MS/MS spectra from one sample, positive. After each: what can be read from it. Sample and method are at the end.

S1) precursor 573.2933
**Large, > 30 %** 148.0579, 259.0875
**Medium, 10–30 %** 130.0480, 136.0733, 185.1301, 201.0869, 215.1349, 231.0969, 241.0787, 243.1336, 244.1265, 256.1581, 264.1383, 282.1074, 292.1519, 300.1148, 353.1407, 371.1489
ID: Not annotated. Observed at 230 s.

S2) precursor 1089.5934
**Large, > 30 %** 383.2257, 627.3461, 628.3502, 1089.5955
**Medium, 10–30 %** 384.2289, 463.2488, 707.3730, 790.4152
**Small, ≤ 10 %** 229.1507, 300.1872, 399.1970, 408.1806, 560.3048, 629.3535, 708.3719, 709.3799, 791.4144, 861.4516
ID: [M+H]+ of C55H80N10O13; a weak lead is CCC(C)C(NC(=O)C1CCCN1C(=O)CNC(=O)C1CCCN1C(=O)C(Cc1ccccc1)NC(=O)C1CCCN1C(=O)C(Cc1ccc(O)cc1)NC(=O)C(NC(=O)C(CC(C)C)NC(=O)C(N)CO)C(C)C)C(=O)O or something close to it. Class: Polypeptides. Observed at 270 s.
Ranked candidates for C55H80N10O13 [M+H]+: CCC(C)C(NC(=O)C1CCCN1C(=O)CNC(=O)C1CCCN1C(=O)C(Cc1ccccc1)NC(=O)C1CCCN1C(=O)C(Cc1ccc(O)cc1)NC(=O)C(NC(=O)C(CC(C)C)NC(=O)C(N)CO)C(C)C)C(=O)O (0.50); not listed (0.50)

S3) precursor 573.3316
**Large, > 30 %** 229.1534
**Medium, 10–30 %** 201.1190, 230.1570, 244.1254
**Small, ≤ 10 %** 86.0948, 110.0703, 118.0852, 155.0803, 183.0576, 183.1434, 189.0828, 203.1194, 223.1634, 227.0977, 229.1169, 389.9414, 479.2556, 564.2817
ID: Fragments with one fitting formula: 118.0852 C5H12NO2+, 86.0948 C5H12N+. Observed at 268 s.

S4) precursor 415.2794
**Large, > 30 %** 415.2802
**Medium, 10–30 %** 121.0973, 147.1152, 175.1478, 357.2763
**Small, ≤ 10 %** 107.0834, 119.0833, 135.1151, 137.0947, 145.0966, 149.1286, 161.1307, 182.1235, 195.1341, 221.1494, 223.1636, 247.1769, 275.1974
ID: C24H40NaO4+; most likely C24H40O4 as [M+Na]+. No structure assigned. Class: Steroids and steroid derivatives. Observed at 374 s.
Ranked candidates for C24H40O4 [M+Na]+: CC(CCC(=O)O)C1CCC2C3CCC4CC(O)CCC4(C)C3C(O)CC12C (0.07); 1beta,3alpha-Dihydroxy-5beta-cholan-24-oic Acid, CC(CCC(=O)O)C1CCC2C3CCC4CC(O)CC(O)C4(C)C3CCC12C (0.07); ChenoDeoxyCholic acid, CC(CCC(=O)O)C1CCC2C3C(O)CC4CC(O)CCC4(C)C3CCC12C (0.06); Deoxycholic acid, CC(CCC(=O)O)C1CCC2C3CCC4CC(O)CCC4(C)C3CC(O)C12C (0.06); 11beta,12beta-Dihydroxy-5beta-cholan-24-oic Acid, CC(CCC(=O)O)C1CCC2C3CCC4CCCCC4(C)C3C(O)C(O)C12C (0.04); not listed (0.70)
Assigned peaks: 415.2802 = C24H40NaO4+ (precursor); 223.1636 = C12H24NaO2+; 195.1341 = C10H20NaO2+; 175.1478 = C13H19+; 161.1307 = C12H17+; 147.1152 = C11H15+; 137.0947 = C9H13O+; 135.1151 = C10H15+

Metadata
Species: Mus musculus
Mass spectrometer: maXis
Preparation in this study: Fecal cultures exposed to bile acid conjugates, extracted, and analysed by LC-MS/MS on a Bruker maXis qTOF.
Study design: Fecal cultures were incubated with microbially conjugated bile acids (amino acid conjugates of Gly, Ile, Leu, Phe, Tyr) at three concentrations. Blanks, extraction blanks, no-sample wells and unexposed fecal samples serve as controls.
Sample metadata: treatment: Leu-conjugated bile acid; material: fecal culture; method: LC-MS maXis; dose: 5 uM
Title: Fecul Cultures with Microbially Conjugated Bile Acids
Keywords: Bile acid
MassIVE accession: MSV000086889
